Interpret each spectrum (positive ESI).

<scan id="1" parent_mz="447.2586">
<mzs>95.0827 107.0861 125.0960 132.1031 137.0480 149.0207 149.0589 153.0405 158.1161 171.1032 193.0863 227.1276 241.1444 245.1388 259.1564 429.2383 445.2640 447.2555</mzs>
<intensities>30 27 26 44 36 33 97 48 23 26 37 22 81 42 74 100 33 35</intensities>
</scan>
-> Ion formula probably C22H39O9+. This scan alone may not settle the call. It comes off at 4.6 min.

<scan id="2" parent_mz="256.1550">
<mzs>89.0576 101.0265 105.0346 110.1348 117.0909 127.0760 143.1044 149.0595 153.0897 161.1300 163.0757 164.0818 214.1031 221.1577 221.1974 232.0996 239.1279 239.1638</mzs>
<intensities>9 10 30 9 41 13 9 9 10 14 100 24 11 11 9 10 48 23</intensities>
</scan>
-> Ion formula probably C13H22NO4+. Estimated probability 0.54. It comes off at 4.6 min.
Fragment ions: 105.0346 = C7H5O+ (C6H17NO3 lost); 117.0909 = C6H13O2+ (C7H9NO2 lost); 127.0760 = C7H11O2+ (C6H11NO2 lost); 163.0757 = C10H11O2+ (C3H11NO2 lost); 239.1279 = C13H19O4+ (NH3 lost)

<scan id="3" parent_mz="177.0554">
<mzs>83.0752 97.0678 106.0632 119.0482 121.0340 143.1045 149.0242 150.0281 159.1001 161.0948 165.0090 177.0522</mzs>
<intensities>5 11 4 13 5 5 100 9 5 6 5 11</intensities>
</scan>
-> The ion is C10H9O3+. This scan alone may not settle the call. Estimated probability 0.98. It comes off at 4.6 min.
Ranked candidates for C10H10O4 [M+H-H2O]+: Monoethyl phthalate, CCOC(=O)c1ccccc1C(=O)O, p=0.32; other, p=0.68
Fragment ions: 149.0242 = C8H5O3+ (C2H4 lost)

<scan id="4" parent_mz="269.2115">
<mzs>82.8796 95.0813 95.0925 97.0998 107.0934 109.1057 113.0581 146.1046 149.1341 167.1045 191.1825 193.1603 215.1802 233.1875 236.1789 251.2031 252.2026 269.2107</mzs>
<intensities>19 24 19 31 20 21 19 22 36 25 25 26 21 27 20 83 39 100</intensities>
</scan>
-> Ion formula probably C16H29O3+. Much of the strong signal is not assigned to this ion. It comes off at 4.6 min.

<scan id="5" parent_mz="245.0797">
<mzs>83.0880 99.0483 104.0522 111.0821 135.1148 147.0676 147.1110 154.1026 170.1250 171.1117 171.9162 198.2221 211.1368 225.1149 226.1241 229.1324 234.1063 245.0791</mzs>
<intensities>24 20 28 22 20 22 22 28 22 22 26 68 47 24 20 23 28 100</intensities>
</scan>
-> The ion is C12H14NaO4+. This ion alone may not settle the call. Much of the strong signal is not assigned to this ion. It comes off at 4.7 min.

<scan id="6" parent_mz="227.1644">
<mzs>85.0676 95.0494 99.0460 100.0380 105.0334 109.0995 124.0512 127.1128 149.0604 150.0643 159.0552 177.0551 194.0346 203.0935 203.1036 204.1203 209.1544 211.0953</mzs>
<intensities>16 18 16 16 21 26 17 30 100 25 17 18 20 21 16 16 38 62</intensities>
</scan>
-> Ion formula probably C13H23O3+. This scan alone may not settle the call. Much of the strong signal is not assigned to this ion. It comes off at 4.7 min.

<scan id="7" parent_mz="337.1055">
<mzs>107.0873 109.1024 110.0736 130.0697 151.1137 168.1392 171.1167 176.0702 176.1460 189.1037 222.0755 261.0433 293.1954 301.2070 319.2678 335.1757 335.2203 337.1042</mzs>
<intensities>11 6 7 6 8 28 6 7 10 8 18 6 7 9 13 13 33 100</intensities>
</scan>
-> Ion formula probably C18H18NaO5+. This ion alone may not settle the call. It comes off at 4.8 min.

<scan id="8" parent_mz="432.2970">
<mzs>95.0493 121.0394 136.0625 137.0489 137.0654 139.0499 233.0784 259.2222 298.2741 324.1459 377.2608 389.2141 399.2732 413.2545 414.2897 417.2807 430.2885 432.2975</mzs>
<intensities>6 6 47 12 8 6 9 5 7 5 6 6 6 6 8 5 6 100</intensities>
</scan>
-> Mass differences fit H2O to 414.2897. No confident formula. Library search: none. It comes off at 4.8 min.

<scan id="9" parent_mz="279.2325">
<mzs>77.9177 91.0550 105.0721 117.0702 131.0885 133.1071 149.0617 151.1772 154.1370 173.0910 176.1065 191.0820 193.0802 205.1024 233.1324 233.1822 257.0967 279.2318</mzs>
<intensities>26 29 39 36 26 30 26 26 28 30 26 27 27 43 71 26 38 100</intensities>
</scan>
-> The ion is C18H31O2+. This scan alone may not settle the call. Much of the strong signal is not assigned to this ion. It comes off at 4.8 min.

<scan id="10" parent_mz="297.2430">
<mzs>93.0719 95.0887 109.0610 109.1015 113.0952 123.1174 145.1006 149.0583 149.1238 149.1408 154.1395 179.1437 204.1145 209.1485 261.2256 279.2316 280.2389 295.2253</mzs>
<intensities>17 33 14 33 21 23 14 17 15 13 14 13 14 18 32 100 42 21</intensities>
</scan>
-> Ion formula probably C18H33O3+. It comes off at 4.9 min.

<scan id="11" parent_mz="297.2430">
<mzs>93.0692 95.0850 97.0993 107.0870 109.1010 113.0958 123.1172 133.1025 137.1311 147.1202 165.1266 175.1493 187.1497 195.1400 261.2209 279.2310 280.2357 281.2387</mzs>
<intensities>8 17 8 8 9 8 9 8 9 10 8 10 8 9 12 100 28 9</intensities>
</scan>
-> Ion formula probably C18H33O3+. It comes off at 4.9 min.

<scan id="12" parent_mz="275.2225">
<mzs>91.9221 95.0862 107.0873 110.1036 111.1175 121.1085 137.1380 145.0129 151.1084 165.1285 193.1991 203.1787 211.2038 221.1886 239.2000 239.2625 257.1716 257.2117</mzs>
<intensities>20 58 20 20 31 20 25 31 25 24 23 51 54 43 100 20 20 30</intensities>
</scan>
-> Ion formula probably C15H31O4+. This scan alone may not settle the call. Much of the strong signal is not assigned to this ion. It comes off at 4.9 min.

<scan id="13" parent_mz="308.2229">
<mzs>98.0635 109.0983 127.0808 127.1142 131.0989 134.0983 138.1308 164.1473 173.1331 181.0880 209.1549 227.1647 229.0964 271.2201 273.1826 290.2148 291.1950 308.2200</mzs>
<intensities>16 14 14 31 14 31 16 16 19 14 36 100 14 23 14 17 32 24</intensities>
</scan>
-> Ion formula probably C18H30NO3+. It comes off at 4.9 min.

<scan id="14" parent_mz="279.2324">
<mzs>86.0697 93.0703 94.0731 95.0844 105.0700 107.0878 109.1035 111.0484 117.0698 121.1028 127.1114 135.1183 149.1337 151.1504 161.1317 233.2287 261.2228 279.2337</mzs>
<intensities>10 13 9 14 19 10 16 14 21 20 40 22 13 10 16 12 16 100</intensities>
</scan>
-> Ion formula probably C18H31O2+. It comes off at 4.9 min.

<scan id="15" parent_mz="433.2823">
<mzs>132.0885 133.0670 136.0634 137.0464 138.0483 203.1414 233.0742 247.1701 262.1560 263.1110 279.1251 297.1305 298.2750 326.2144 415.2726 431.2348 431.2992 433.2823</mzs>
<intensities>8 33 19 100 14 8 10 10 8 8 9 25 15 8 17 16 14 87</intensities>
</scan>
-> Mass differences fit H2O to 415.2726. Formula candidates: C23H37N4O4+ 0.12. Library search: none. It comes off at 5.0 min.

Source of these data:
Species: Homo sapiens
Instrument: maXis
Preparation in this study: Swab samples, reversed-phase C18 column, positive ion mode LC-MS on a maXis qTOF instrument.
Method: C18 column, positive mode, maXis
Material: swab, mouth
Title: Surferbiome Morocco
Accession: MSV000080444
